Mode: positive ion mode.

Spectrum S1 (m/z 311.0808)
92.0501=20 = C6H6N+ (piece *c1ccc(N)cc1) | 108.0450=43 = C6H6NO+ | 110.0581=4 | 120.0569=4 | 120.0804=4 | 125.0582=5
126.0677=4 | 127.0498=3 | 141.0533=4 | 154.0612=11 = C6H8N3O2+ (piece *Nc1cc(OC)nc(OC)n1) | 155.0681=8 | 156.0113=30 = C6H6NO2S+ (piece *S(=O)(=O)c1ccc(N)cc1)
156.0766=100 = C6H10N3O2+ (piece *Nc1cc(OC)nc(OC)n1) | 157.0806=8 | 158.0107=3 | 173.0575=9 | 218.0214=8 | 230.0779=5
245.1041=13 = C12H13N4O2+ (loss of H2O2S) | 311.0813=16 = precursor
Annotation: Likely Sulfadimethoxine, COc1cc(NS(=O)(=O)c2ccc(N)cc2)nc(OC)n1 (C12H14N4O4S, [M+H]+). Likely class: Benzene and substituted derivatives. Eluted at 259 s.
Possible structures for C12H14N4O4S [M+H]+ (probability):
- Sulfadimethoxine, COc1cc(NS(=O)(=O)c2ccc(N)cc2)nc(OC)n1 0.78
- sulphamoprine, COc1cc(OC)nc(NS(=O)(=O)c2ccc(N)cc2)n1 0.09
- Sulfadoxine, COc1ncnc(NS(=O)(=O)c2ccc(N)cc2)c1OC 0.05
- something else 0.08

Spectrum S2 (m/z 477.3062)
70.0674=10 | 72.0829=16 | 86.0980=53 | 104.0538=10 | 110.0714=18 = C5H8N3+ | 120.0818=100
121.0829=9 | 129.1013=8 | 136.0768=77 | 147.1128=8 = C6H15N2O2+ | 156.0773=8 = C6H10N3O2+ | 159.0921=26 = C10H11N2+
166.0851=17 = C7H10N4O+• | 169.1342=21 = C9H17N2O+ | 173.1279=15 = C8H17N2O2+ | 183.1486=20 = C10H19N2O+ | 185.1656=24 = C10H21N2O+ | 197.1283=16 = C10H17N2O2+
199.1457=9 | 201.1228=22 = C9H17N2O3+ | 213.1594=25 = C11H21N2O2+ | 217.1374=16 | 229.1181=10 = C10H17N2O4+ | 229.1556=11 = C11H21N2O3+
265.1540=20 | 279.1715=8 = C15H23N2O3+ (loss of C10H18N2O2) | 283.1458=13 | 366.2365=11
Annotation: C25H41N4O5+; most likely C25H40N4O5 as [M+H]+. No structure assigned. Likely class: Polypeptides. A better scan would help confirm this. Eluted at 245 s.
Possible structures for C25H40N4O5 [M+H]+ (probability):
- CC(C)CC(N)C(=O)NC(C(=O)NC(C(=O)NC(Cc1ccccc1)C(=O)O)C(C)C)C(C)C (in silico) 0.07
- CCC(C)C(N)C(=O)NC(C(=O)NC(C(=O)NC(Cc1ccccc1)C(=O)O)C(C)C)C(C)C (in silico) 0.03
- something else 0.90

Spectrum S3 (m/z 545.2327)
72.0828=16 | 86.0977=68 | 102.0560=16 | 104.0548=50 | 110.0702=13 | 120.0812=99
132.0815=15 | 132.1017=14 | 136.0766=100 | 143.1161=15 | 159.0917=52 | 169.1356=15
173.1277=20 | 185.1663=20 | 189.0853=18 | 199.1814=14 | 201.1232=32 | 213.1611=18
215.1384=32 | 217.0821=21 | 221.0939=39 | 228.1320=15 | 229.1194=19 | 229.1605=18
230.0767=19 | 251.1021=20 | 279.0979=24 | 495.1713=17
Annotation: Small ions: 159.0917 C10H11N2+, 132.0815 C9H10N+. Often a marker: 159.0917 (tryptophan immonium); isomers are possible. No formula scored well. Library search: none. Eluted at 251 s.

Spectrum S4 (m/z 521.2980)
70.0674=8 | 86.0981=66 | 102.0561=10 = C4H8NO2+ | 110.0711=18 = C5H8N3+ | 120.0809=100 | 121.0833=9
129.1018=11 | 130.0661=12 = C9H8N+ | 130.0866=8 = C6H12NO2+ | 132.1016=12 = C6H14NO2+ | 136.0772=26 | 147.1127=7 = C6H15N2O2+
159.0912=11 = C10H11N2+ | 166.0883=12 | 173.1299=9 | 197.1295=14 = C10H17N2O2+ | 199.1810=9 = C11H23N2O+ | 201.1243=11 = C9H17N2O3+
215.1393=61 = C10H19N2O3+ | 216.1419=8 | 231.1164=8 = C18H15+ | 233.1647=16 = C14H21N2O+ | 242.1485=10 | 243.1336=45 = C11H19N2O4+
249.1237=19 = C13H17N2O3+ | 276.1371=10 | 277.1169=10 | 279.1707=34 = C15H23N2O3+
Annotation: C26H41N4O7+; most likely C26H40N4O7 as [M+H]+. No structure assigned. Eluted at 248 s.

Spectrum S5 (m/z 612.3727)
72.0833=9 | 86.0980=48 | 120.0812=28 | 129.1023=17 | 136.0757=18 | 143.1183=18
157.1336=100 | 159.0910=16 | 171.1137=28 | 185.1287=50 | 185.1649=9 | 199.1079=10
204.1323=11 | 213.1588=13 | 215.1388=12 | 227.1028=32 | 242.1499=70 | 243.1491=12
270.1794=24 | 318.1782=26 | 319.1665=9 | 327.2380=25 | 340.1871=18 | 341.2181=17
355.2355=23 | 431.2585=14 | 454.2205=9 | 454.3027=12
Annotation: Small ions: 171.1137 C8H15N2O2+, 157.1336 C8H17N2O+, 143.1183 C7H15N2O+. No formula scored well. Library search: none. Eluted at 252 s.

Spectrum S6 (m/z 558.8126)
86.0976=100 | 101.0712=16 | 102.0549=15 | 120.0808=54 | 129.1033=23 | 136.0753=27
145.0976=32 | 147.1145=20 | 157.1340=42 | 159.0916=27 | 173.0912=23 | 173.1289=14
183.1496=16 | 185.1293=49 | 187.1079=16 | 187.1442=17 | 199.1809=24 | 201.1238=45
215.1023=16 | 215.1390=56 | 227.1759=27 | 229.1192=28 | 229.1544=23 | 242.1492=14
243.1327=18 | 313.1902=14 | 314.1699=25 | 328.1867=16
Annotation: Small ions: 173.1289 C8H17N2O2+, 159.0916 C10H11N2+, 157.1340 C8H17N2O+, 145.0976 C6H13N2O2+, 102.0549 C4H8NO2+, 101.0712 C4H9N2O+. Often a marker: 159.0916 (tryptophan immonium); isomers are possible. No formula scored well. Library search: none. Eluted at 247 s.

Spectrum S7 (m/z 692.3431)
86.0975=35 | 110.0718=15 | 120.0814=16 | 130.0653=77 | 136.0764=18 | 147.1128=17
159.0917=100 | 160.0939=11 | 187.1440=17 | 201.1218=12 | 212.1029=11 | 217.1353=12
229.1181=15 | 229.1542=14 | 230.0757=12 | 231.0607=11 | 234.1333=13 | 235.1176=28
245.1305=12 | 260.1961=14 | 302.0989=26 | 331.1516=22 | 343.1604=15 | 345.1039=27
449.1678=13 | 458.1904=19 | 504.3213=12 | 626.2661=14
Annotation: Small ions: 159.0917 C10H11N2+, 147.1128 C6H15N2O2+, 130.0653 C9H8N+, 110.0718 C5H8N3+. Often a marker: 159.0917 (tryptophan immonium), 130.0653 (indole methylene), 110.0718 (histidine immonium); isomers are possible. No formula scored well. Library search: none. Eluted at 253 s.

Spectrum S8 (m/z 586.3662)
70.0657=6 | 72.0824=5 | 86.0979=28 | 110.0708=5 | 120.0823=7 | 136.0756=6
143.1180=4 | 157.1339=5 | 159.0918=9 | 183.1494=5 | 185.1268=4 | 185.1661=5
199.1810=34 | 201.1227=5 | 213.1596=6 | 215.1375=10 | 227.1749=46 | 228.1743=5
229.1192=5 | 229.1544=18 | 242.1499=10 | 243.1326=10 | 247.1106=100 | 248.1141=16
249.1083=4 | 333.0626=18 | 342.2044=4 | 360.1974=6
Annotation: Small ions: 159.0918 C10H11N2+, 70.0657 C4H8N+. No formula scored well. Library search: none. Eluted at 258 s.

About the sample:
Organism or sample type: Mus musculus
Instrument: maXis
Study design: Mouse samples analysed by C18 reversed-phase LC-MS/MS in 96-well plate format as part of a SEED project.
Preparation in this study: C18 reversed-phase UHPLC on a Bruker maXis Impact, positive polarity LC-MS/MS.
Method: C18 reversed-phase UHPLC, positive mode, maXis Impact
Project: SEED - select analysis files
Repository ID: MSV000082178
